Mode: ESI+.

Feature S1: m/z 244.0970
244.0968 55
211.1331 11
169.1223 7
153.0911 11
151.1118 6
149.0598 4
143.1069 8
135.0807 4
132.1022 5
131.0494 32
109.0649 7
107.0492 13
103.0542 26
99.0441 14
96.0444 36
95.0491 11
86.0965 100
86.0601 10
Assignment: Tentative composition C14H14NO3+. Estimated probability 0.67. Retention 136 s.
Assigned peaks: 86.0601: C4H8NO+ | 95.0491: C6H7O+ | 96.0444: C5H6NO+ | 99.0441: C5H7O2+ | 103.0542: C8H7+ | 107.0492: C7H7O+ | 109.0649: C7H9O+ | 131.0494: C9H7O+ | 135.0807: C9H11O+ | 244.0968: C14H14NO3+ (precursor)
Possible structures for C14H14NO3 [M]+ (probability): 2-(3-hydroxypyridin-1-ium-1-yl)-3-phenylpropanoate, O=C(O)C(Cc1ccccc1)[n+]1cccc(O)c1, p=0.38 | something else, p=0.62

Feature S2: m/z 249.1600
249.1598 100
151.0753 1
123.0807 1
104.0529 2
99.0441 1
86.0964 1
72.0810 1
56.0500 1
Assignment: Tentative composition C14H21N2O2+. Estimated probability 0.75. Retention 136 s.
Assigned peaks: 56.0500: C3H6N+ | 72.0810: C4H10N+ | 86.0964: C5H12N+ | 99.0441: C5H7O2+ | 123.0807: C8H11O+ | 151.0753: C9H11O2+ | 249.1598: C14H21N2O2+ (precursor)
Possible structures for C14H22N2O3 [M+H-H2O]+ (probability): practolol, CC(=O)Nc1ccc(OCC(O)CNC(C)C)cc1, p=0.12 | something else, p=0.88

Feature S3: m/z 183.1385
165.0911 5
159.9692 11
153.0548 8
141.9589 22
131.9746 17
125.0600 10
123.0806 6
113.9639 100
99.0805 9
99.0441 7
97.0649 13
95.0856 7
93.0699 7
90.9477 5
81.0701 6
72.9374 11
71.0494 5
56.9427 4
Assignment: The ion is C11H19O2+. A better scan would help confirm this. Some main peaks are unassigned, so the spectrum may be mixed. Retention 134 s.

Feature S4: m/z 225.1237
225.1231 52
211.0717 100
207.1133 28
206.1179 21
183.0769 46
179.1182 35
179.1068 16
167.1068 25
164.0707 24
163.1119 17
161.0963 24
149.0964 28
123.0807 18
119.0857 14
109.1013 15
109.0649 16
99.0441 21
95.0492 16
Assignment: Likely formula C11H16N2O3 ([M+H]+, ion C11H17N2O3+). Estimated probability 0.75. Retention 130 s.
Assigned peaks: 95.0492: C6H7O+ | 99.0441: C5H7O2+ | 109.0649: C7H9O+ | 109.1013: C8H13+ | 119.0857: C9H11+ | 123.0807: C8H11O+ | 149.0964: C10H13O+ | 164.0707: C9H10NO2+ | 167.1068: C10H15O2+ | 179.1182: C10H15N2O+ | 183.0769: C8H11N2O3+ | 207.1133: C11H15N2O2+ | 225.1231: C11H17N2O3+ (precursor)

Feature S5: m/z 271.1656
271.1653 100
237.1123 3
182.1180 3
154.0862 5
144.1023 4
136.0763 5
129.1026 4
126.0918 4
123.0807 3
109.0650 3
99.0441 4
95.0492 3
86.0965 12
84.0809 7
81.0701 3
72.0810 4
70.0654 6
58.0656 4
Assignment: Tentative composition C13H23N2O4+. A better scan would help confirm this. Estimated probability 0.83. Retention 131 s.
Assigned peaks: 58.0656: C3H8N+ | 70.0654: C4H8N+ | 72.0810: C4H10N+ | 81.0701: C6H9+ | 84.0809: C5H10N+ | 86.0965: C5H12N+ | 95.0492: C6H7O+ | 99.0441: C5H7O2+ | 109.0650: C7H9O+ | 123.0807: C8H11O+ | 126.0918: C7H12NO+ | 129.1026: C6H13N2O+ | 136.0763: C8H10NO+ | 144.1023: C7H14NO2+ | 154.0862: C8H12NO2+ | 182.1180: C10H16NO2+ | 271.1653: C13H23N2O4+ (precursor)

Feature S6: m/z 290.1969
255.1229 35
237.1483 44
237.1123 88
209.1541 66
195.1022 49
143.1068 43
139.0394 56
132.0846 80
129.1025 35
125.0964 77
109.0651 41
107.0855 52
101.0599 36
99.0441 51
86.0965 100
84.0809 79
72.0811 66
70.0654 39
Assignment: Tentative composition C14H28NO5+. A better scan would help confirm this. Estimated probability 0.71. Retention 136 s.
Assigned peaks: 70.0654: C4H8N+ | 72.0811: C4H10N+ | 84.0809: C5H10N+ | 86.0965: C5H12N+ | 99.0441: C5H7O2+ | 101.0599: C5H9O2+ | 107.0855: C8H11+ | 109.0651: C7H9O+ | 125.0964: C8H13O+ | 139.0394: C7H7O3+ | 143.1068: C8H15O2+ | 195.1022: C11H15O3+ | 209.1541: C13H21O2+ | 237.1483: C14H21O3+

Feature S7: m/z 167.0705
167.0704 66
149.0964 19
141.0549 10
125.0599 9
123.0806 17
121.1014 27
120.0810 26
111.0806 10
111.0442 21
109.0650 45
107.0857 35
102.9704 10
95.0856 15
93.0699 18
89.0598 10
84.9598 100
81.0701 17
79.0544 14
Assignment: Precursor loses CO2 to 123.0806, C2H2O3 to 93.0699, C3H2O3 to 81.0701. By mass alone: 141.0549 C7H9O3+, 125.0599 C7H9O2+, 123.0806 C8H11O+, 111.0806 C7H11O+, 111.0442 C6H7O2+, 109.0650 C7H9O+, 107.0857 C8H11+, 95.0856 C7H11+, 93.0699 C7H9+, 89.0598 C4H9O2+, 81.0701 C6H9+, 79.0544 C6H7+. Formula: undetermined. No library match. Retention 129 s.

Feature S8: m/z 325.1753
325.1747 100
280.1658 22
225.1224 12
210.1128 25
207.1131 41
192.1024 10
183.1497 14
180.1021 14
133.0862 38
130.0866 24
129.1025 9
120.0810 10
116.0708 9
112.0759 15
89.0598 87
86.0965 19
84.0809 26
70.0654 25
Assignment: Tentative composition C16H25N2O5+. Another ion of the same compound would help confirm this. Estimated probability 0.84. Retention 131 s.
Assigned peaks: 70.0654: C4H8N+ | 84.0809: C5H10N+ | 86.0965: C5H12N+ | 89.0598: C4H9O2+ | 112.0759: C6H10NO+ | 116.0708: C5H10NO2+ | 120.0810: C8H10N+ | 129.1025: C6H13N2O+ | 130.0866: C6H12NO2+ | 133.0862: C6H13O3+ | 180.1021: C10H14NO2+ | 183.1497: C10H19N2O+ | 192.1024: C11H14NO2+ | 207.1131: C11H15N2O2+ | 210.1128: C11H16NO3+ | 325.1747: C16H25N2O5+ (precursor)

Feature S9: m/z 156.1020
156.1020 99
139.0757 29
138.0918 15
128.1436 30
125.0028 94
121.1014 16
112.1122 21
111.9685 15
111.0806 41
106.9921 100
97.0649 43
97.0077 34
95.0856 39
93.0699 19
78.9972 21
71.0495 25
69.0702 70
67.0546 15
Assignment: Likely formula C8H13NO2 ([M+H]+, ion C8H14NO2+). Estimated probability 0.78. Retention 135 s.
Assigned peaks: 67.0546: C5H7+ | 69.0702: C5H9+ | 71.0495: C4H7O+ | 93.0699: C7H9+ | 95.0856: C7H11+ | 97.0649: C6H9O+ | 111.0806: C7H11O+ | 112.1122: C7H14N+ | 138.0918: C8H12NO+ | 139.0757: C8H11O2+ | 156.1020: C8H14NO2+ (precursor)

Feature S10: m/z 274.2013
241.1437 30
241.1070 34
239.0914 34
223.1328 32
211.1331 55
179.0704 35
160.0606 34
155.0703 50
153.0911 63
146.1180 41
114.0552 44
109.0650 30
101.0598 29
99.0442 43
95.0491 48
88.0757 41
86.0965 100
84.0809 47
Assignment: Tentative composition C14H28NO4+. Estimated probability 0.77. Retention 134 s.
Assigned peaks: 84.0809: C5H10N+ | 86.0965: C5H12N+ | 88.0757: C4H10NO+ | 95.0491: C6H7O+ | 99.0442: C5H7O2+ | 101.0598: C5H9O2+ | 109.0650: C7H9O+ | 114.0552: C5H8NO2+ | 146.1180: C7H16NO2+ | 160.0606: C6H10NO4+ | 211.1331: C12H19O3+

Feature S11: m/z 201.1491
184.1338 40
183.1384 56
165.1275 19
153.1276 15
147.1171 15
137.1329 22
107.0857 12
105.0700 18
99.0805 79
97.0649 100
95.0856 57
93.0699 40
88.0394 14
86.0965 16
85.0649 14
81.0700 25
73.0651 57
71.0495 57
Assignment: Precursor loses H2O to 183.1384, 2 H2O to 165.1275, 3 H2O to 147.1171, CH2O2 + H2O to 137.1329. By mass alone: 153.1276 C10H17O+, 137.1329 C10H17+, 99.0805 C6H11O+, 97.0649 C6H9O+, 95.0856 C7H11+, 85.0649 C5H9O+, 81.0700 C6H9+, 73.0651 C4H9O+, 71.0495 C4H7O+. Formula: undetermined. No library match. Retention 135 s.

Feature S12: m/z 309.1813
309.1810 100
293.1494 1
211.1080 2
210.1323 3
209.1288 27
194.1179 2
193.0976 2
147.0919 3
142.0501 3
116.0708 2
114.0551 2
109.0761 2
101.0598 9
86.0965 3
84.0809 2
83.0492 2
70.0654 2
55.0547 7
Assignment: Tentative composition C16H25N2O4+. Possibly formed in the source. Estimated probability 0.58. Retention 138 s.
Assigned peaks: 55.0547: C4H7+ | 70.0654: C4H8N+ | 83.0492: C5H7O+ | 84.0809: C5H10N+ | 86.0965: C5H12N+ | 101.0598: C5H9O2+ | 109.0761: C6H9N2+ | 114.0551: C5H8NO2+ | 116.0708: C5H10NO2+ | 142.0501: C6H8NO3+ | 147.0919: C9H11N2+ | 193.0976: C10H13N2O2+ | 194.1179: C11H16NO2+ | 209.1288: C11H17N2O2+ | 211.1080: C10H15N2O3+ | 293.1494: C15H21N2O4+ | 309.1810: C16H25N2O4+ (precursor)

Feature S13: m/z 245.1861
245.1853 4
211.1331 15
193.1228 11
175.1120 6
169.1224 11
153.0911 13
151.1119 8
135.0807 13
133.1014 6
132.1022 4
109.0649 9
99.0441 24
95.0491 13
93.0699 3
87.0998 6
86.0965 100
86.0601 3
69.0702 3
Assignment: Tentatively Leucylleucine, CC(C)CC(N)C(=O)NC(CC(C)C)C(=O)O or a related isomer (C12H24N2O3, [M+H]+). Class: Carboxylic acids and derivatives. Estimated probability 0.63. Retention 132 s.
Assigned peaks: 86.0965: C5H12N+ | 95.0491: C6H7O+ | 99.0441: C5H7O2+ | 109.0649: C7H9O+ | 133.1014: C10H13+ | 135.0807: C9H11O+ | 151.1119: C10H15O+ | 153.0911: C9H13O2+ | 169.1224: C10H17O2+ | 245.1853: C12H25N2O3+ (precursor)
Possible structures for C12H24N2O3 [M+H]+ (probability): H-Leu-Ile-OH, CCC(C)C(NC(=O)C(N)CC(C)C)C(=O)O, p=0.06 | Leucylleucine, CC(C)CC(N)C(=O)NC(CC(C)C)C(=O)O, p=0.05 | something else, p=0.89

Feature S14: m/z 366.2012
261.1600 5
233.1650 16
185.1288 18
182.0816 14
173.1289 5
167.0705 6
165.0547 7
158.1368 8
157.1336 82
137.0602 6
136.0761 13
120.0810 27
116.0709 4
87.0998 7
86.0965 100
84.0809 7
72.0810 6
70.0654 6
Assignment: Tentatively Ala-Ile-Tyr, CCC(C)C(NC(=O)C(C)N)C(=O)NC(Cc1ccc(O)cc1)C(=O)O or a related isomer (C18H27N3O5, [M+H]+). Class: Polypeptides. Estimated probability 0.52. Retention 130 s.
Assigned peaks: 70.0654: C4H8N+ | 72.0810: C4H10N+ | 84.0809: C5H10N+ | 86.0965: C5H12N+ | 120.0810: C8H10N+ | 136.0761: C8H10NO+ | 137.0602: C8H9O2+ | 157.1336: C8H17N2O+ | 165.0547: C9H9O3+ | 167.0705: C9H11O3+ | 173.1289: C8H17N2O2+ | 182.0816: C9H12NO3+ | 185.1288: C9H17N2O2+ | 233.1650: C14H21N2O+ | 261.1600: C15H21N2O2+
Possible structures for C18H27N3O5 [M+H]+ (probability): Ile-Ala-Tyr, CCC(C)C(N)C(=O)NC(C)C(=O)NC(Cc1ccc(O)cc1)C(=O)O, p=0.17 | Ala-Ile-Tyr, CCC(C)C(NC(=O)C(C)N)C(=O)NC(Cc1ccc(O)cc1)C(=O)O, p=0.10 | Leu-Ala-Tyr, CC(C)CC(N)C(=O)NC(C)C(=O)NC(Cc1ccc(O)cc1)C(=O)O, p=0.06 | something else, p=0.67

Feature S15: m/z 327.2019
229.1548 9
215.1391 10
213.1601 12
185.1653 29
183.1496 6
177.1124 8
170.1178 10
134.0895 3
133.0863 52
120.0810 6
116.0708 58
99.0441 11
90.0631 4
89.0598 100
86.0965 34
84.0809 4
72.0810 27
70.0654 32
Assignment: By mass alone: 170.1178 C9H16NO2+, 133.0863 C6H13O3+, 120.0810 C8H10N+, 116.0708 C5H10NO2+, 99.0441 C5H7O2+, 89.0598 C4H9O2+, 86.0965 C5H12N+, 72.0810 C4H10N+, 70.0654 C4H8N+. Formula: undetermined. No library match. Retention 133 s.

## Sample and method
Organism or sample type: Homo sapiens
Instrument: Q Exactive
Study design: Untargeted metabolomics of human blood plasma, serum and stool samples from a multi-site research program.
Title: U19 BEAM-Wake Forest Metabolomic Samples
